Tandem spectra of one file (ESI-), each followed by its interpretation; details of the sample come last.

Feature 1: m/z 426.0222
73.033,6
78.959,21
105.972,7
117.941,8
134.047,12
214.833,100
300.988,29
Tentative composition C10H14N5O10P2-. Much of the strong signal is not assigned to this ion. RT 3.6 min. CE 40.

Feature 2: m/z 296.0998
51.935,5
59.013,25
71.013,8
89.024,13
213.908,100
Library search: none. No confident formula. The spectrum may be mixed. RT 3.6 min. CE 40.

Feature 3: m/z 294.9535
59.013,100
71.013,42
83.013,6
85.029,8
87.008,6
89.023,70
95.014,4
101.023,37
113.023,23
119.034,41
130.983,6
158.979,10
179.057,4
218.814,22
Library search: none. No confident formula. The spectrum may be mixed. RT 3.7 min. CE 40.

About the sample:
Sample origin: Triticum aestivum
Acquired on: Thermo Q Exactive HF-X Orbitrap
This injection: strain: Zhengmai 7698; material: grain; method: negative polarity, C18; extract: 80% methanol; cultivar: ZM7698; sample source: wheat grains
Title: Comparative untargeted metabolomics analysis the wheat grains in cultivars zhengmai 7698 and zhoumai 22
